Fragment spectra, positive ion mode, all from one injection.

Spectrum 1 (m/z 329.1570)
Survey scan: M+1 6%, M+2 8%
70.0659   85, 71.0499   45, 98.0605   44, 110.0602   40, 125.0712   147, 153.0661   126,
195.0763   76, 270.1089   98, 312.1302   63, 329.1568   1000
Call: Likely formula C12H20N6O5 ([M+H]+, ion C12H21N6O5+). Observed at 13.3 min.
Annotated peaks: 70.0659 = C4H8N+; 71.0499 = C4H7O+; 98.0605 = C5H8NO+; 110.0602 = C6H8NO+; 125.0712 = C6H9N2O+; 153.0661 = C7H9N2O2+ loss of C5H12N4O3; 195.0763 = C9H11N2O3+ loss of C3H10N4O2; 270.1089 = C11H16N3O5+ loss of CH5N3; 312.1302 = C12H18N5O5+ loss of NH3; 329.1568 = precursor
Structure candidates for C12H20N6O5 [M+H]+, most likely first: NC(N)=NCCCC1NC(=O)C(CC(=O)NCC(=O)O)NC1=O (in silico), p=0.14; something else, p=0.86

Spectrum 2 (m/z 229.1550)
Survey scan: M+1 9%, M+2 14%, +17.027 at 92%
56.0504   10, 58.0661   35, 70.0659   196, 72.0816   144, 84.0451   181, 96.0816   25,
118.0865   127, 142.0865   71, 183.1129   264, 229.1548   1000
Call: [M]+ of C11H21N2O3; best candidate, uncertain: Tmap, CC(C(=O)N1CCCC1C(=O)[O-])[N+](C)(C)C. Observed at 10.4 min.
Annotated peaks: 58.0661 = C3H8N+ loss of C8H13NO3; 70.0659 = C4H8N+ loss of C7H13NO3; 72.0816 = C4H10N+ loss of C7H11NO3; 84.0451 = C4H6NO+ loss of C7H15NO2; 96.0816 = C6H10N+ loss of C5H11NO3; 118.0865 = C5H12NO2+ loss of C6H9NO; 142.0865 = C7H12NO2+ loss of C4H9NO; 183.1129 = C9H15N2O2+ loss of C2H6O; 229.1548 = precursor
Structure candidates for C11H20N2O3 [M]+, most likely first: Tmap, CC(C(=O)N1CCCC1C(=O)[O-])[N+](C)(C)C, p=0.68; something else, p=0.32

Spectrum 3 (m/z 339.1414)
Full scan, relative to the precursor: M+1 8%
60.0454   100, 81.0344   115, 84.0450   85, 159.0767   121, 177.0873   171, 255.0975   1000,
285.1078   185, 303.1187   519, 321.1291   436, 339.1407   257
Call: Losses from the precursor: C6H10O5 to 177.0873, C6H12O6 to 159.0767. Fragments with one fitting formula: 159.0767 C6H11N2O3+, 84.0450 C4H6NO+, 81.0344 C5H5O+, 60.0454 C2H6NO+. Observed at 10.1 min.

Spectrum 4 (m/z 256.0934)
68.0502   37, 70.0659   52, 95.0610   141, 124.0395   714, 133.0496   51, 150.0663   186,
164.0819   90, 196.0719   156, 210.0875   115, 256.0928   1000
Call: Ion formula probably C10H14N3O5+. The spectrum may be mixed. Observed at 9.7 min.
Annotated peaks: 68.0502 = C4H6N+ loss of C6H8N2O5; 70.0659 = C4H8N+ loss of C6H6N2O5; 95.0610 = C5H7N2+ loss of C5H7NO5; 124.0395 = C6H6NO2+ loss of C4H8N2O3; 133.0496 = C5H9O4+ loss of C5H5N3O; 150.0663 = C7H8N3O+ loss of C3H6O4; 164.0819 = C8H10N3O+ loss of C2H4O4; 196.0719 = C8H10N3O3+ loss of C2H4O2; 210.0875 = C9H12N3O3+ loss of CH2O2; 256.0928 = precursor

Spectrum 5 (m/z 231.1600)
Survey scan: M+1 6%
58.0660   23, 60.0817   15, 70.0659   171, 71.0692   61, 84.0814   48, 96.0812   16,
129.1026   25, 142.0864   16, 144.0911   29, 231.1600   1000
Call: Fragments with one fitting formula: 96.0812 C6H10N+, 84.0814 C5H10N+, 70.0659 C4H8N+, 60.0817 C3H10N+, 58.0660 C3H8N+. Possible markers: 84.0814 (lysine or pipecolate immonium), 70.0659 (proline immonium). Observed at 9.7 min.

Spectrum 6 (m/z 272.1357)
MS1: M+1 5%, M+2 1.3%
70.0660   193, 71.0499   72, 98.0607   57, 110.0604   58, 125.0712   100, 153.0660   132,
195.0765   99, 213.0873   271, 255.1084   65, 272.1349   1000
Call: Likely formula C10H17N5O4 ([M+H]+, ion C10H18N5O4+). Observed at 12.7 min.
Annotated peaks: 70.0660 = C4H8N+; 71.0499 = C4H7O+; 98.0607 = C5H8NO+ loss of C5H10N4O3; 110.0604 = C6H8NO+ loss of C4H10N4O3; 125.0712 = C6H9N2O+ loss of C4H9N3O3; 153.0660 = C7H9N2O2+ loss of C3H9N3O2; 195.0765 = C9H11N2O3+ loss of CH7N3O; 213.0873 = C9H13N2O4+ loss of CH5N3; 255.1084 = C10H15N4O4+ loss of NH3; 272.1349 = precursor
Structure candidates for C10H17N5O4 [M+H]+, most likely first: cyclo(L-arginyl-aspartyl), N=C(N)NCCCC1NC(=O)C(CC(=O)O)NC1=O, p=0.30; something else, p=0.70

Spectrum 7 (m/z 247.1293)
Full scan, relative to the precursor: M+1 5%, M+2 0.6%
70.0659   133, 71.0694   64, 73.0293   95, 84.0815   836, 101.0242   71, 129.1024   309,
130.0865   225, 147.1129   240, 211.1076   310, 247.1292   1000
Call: [M+H]+ of C10H18N2O5; best candidate, uncertain: 6-amino-2-(3-carboxypropanoylamino)hexanoic acid, NCCCCC(NC(=O)CCC(=O)O)C(=O)O. Observed at 12.5 min.
Annotated peaks: 70.0659 = C4H8N+ loss of C6H11NO5; 73.0293 = C3H5O2+ loss of C7H14N2O3; 84.0815 = C5H10N+ loss of C5H9NO5; 101.0242 = C4H5O3+ loss of C6H14N2O2; 129.1024 = C6H13N2O+ loss of C4H6O4; 130.0865 = C6H12NO2+ loss of C4H7NO3; 147.1129 = C6H15N2O2+ loss of C4H4O3; 211.1076 = C10H15N2O3+ loss of 2 H2O; 247.1292 = precursor
Structure candidates for C10H18N2O5 [M+H]+, most likely first: 6-amino-2-(3-carboxypropanoylamino)hexanoic acid, NCCCCC(NC(=O)CCC(=O)O)C(=O)O, p=0.69; something else, p=0.31

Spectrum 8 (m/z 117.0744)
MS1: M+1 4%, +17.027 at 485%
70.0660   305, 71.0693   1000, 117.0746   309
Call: The ion is C5H10NO2+. The selected precursor is its M+1 isotope peak. Observed at 17.5 min.

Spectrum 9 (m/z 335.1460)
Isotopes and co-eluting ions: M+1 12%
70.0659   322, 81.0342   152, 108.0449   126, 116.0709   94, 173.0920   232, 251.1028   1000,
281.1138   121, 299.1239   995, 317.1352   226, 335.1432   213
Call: Likely formula C13H22N2O8 ([M+H]+, ion C13H23N2O8+). Observed at 9.8 min.
Annotated peaks: 70.0659 = C4H8N+; 81.0342 = C5H5O+; 108.0449 = C6H6NO+; 116.0709 = C5H10NO2+; 173.0920 = C7H13N2O3+ loss of C6H10O5; 251.1028 = C12H15N2O4+ loss of CH8O4; 281.1138 = C13H17N2O5+ loss of 3 H2O; 299.1239 = C13H19N2O6+ loss of 2 H2O; 317.1352 = C13H21N2O7+ loss of H2O; 335.1432 = precursor
Structure candidates for C13H22N2O8 [M+H]+, most likely first: O=C(CNCC(=O)N1CCCC1C(=O)O)C(O)C(O)C(O)CO (in silico), p=0.17; something else, p=0.83

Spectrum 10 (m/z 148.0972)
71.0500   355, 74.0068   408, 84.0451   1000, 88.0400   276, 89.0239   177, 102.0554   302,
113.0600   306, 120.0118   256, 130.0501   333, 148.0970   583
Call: Losses from the precursor: H2O + NH3 to 113.0600, C2H6O to 102.0554. Fragments with one fitting formula: 102.0554 C4H8NO2+, 89.0239 C3H5O3+, 88.0400 C3H6NO2+, 71.0500 C4H7O+. The spectrum may be mixed. Observed at 11.4 min.

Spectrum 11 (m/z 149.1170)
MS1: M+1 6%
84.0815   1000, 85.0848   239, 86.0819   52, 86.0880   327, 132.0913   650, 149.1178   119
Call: Losses from the precursor: NH3 to 132.0913. Fragments with one fitting formula: 84.0815 C5H10N+. Possible markers: 84.0815 (lysine or pipecolate immonium). Observed at 19.3 min.

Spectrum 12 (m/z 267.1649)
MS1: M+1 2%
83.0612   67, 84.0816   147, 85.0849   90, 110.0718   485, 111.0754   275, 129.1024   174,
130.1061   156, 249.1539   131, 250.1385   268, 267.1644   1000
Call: Ion formula probably C12H20N5O2+. The selected precursor is its M+1 isotope peak. Observed at 18.4 min.

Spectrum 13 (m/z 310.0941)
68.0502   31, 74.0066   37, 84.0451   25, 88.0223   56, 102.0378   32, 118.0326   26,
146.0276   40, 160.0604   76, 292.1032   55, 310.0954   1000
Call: Fragments with one fitting formula: 84.0451 C4H6NO+, 68.0502 C4H6N+. Possible markers: 84.0451 (glutamate or glutamine fragment). The spectrum may be mixed. Observed at 11.7 min.

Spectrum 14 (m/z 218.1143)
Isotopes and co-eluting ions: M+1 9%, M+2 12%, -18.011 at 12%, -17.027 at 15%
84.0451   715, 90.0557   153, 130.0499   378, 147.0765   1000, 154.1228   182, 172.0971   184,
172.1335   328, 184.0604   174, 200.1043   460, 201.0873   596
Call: [M+H]+ of C8H15N3O4; a weak lead is Alanyl-l-glutamine, CC(N)C(=O)NC(CCC(N)=O)C(=O)O or something close to it. Observed at 9.5 min.
Annotated peaks: 84.0451 = C4H6NO+ loss of C4H10N2O3; 90.0557 = C3H8NO2+ loss of C5H8N2O2; 130.0499 = C5H8NO3+ loss of C3H8N2O; 147.0765 = C5H11N2O3+ loss of C3H5NO; 200.1043 = C8H14N3O3+ loss of H2O; 201.0873 = C8H13N2O4+ loss of NH3
Structure candidates for C8H15N3O4 [M+H]+, most likely first: Alanyl-l-glutamine, CC(N)C(=O)NC(CCC(N)=O)C(=O)O, p=0.55; something else, p=0.45

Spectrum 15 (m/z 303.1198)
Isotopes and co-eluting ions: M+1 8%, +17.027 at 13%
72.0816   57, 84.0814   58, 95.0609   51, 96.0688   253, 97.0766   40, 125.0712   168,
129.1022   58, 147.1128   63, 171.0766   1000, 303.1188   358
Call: Formula candidates: C12H19N2O7+, score 0.61. Top candidate: [M+H]+ of C12H18N2O7. If C12H19N2O7+: fragment formulas: 171.0766 C7H11N2O3+, 147.1128 C6H15N2O2+, 129.1022 C6H13N2O+, 125.0712 C6H9N2O+, 95.0609 C5H7N2+, 84.0814 C5H10N+, 72.0816 C4H10N+. Losses from the precursor: C5H8O4 to 171.0766. Observed at 10.6 min.

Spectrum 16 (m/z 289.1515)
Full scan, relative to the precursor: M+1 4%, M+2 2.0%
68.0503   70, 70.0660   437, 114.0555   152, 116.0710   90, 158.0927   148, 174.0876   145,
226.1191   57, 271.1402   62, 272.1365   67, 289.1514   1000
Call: Ion formula probably C11H21N4O5+. Observed at 13.1 min.
Annotated peaks: 68.0503 = C4H6N+; 70.0660 = C4H8N+; 114.0555 = C5H8NO2+ loss of C6H13N3O3; 116.0710 = C5H10NO2+ loss of C6H11N3O3; 158.0927 = C6H12N3O2+ loss of C5H9NO3; 174.0876 = C6H12N3O3+ loss of C5H9NO2; 226.1191 = C10H16N3O3+ loss of CH5NO2; 271.1402 = C11H19N4O4+ loss of H2O; 289.1514 = precursor

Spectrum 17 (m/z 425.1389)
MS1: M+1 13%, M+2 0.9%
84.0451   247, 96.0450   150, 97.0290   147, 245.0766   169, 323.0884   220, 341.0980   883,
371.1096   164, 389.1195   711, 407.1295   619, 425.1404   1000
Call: Formula candidates: C15H25N2O12+, score 0.67. If C15H25N2O12+: fragments: 407.1295 C15H23N2O11+, 389.1195 C15H21N2O10+, 371.1096 C15H19N2O9+, 341.0980 C14H17N2O8+, 323.0884 C14H15N2O7+, 245.0766 C9H13N2O6+, 97.0290 C5H5O2+, 96.0450 C5H6NO+, 84.0451 C4H6NO+. Losses from the precursor: H2O to 407.1295, 2 H2O to 389.1195, C6H12O6 to 245.0766. Observed at 15.0 min.

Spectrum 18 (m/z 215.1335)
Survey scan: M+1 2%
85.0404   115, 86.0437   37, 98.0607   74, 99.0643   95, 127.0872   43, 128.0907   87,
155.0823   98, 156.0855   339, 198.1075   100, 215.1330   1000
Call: Losses from the precursor: NH3 to 198.1075. Observed at 20.7 min.

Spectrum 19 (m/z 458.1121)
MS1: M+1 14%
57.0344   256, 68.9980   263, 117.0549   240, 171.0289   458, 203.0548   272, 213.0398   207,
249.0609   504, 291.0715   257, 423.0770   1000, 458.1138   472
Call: Formula candidates: C19H24NO10S+, score 0.78. If C19H24NO10S+: main product ions: 423.0770 C19H19O9S+, 291.0715 C11H15O9+, 249.0609 C9H13O8+, 213.0398 C9H9O6+, 203.0548 C8H11O6+, 171.0289 C7H7O5+, 117.0549 C5H9O3+, 68.9980 C3HO2+, 57.0344 C3H5O+. Losses from the precursor: H2O + NH3 to 423.0770. Observed at 10.9 min.

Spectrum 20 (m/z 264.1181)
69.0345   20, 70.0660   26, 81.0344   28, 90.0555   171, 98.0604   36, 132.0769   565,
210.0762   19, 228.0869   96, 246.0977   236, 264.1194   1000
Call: [M+H]+ of C9H17N3O6; best candidate, uncertain: Creatine riboside, CN(CC(=O)O)C(N)=NC1OC(CO)C(O)C1O. Likely class: Carboxylic acids and derivatives. The spectrum may be mixed. Observed at 11.1 min.
Annotated peaks: 70.0660 = C4H8N+ loss of C5H10N2O6; 81.0344 = C5H5O+ loss of C4H13N3O5; 90.0555 = C3H8NO2+ loss of C6H10N2O4; 98.0604 = C5H8NO+ loss of C4H10N2O5; 132.0769 = C4H10N3O2+ loss of C5H8O4; 264.1194 = precursor
Structure candidates for C9H17N3O6 [M+H]+, most likely first: Creatine riboside, CN(CC(=O)O)C(N)=NC1OC(CO)C(O)C1O, p=0.60; something else, p=0.40

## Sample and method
Species: Homo sapiens
Acquired on: Thermo Q Exactive HF hybrid Orbitrap
Run details: time: infancy; clinical group: peanut allergic; material: feces; allergic infant: Allergic infant; chromatography: HILIC; SeQuant ZIC-pHILIC (150 x 2.1 mm,5um)
Study: Stool global metabolite levels in peanut allergy (Part 2)
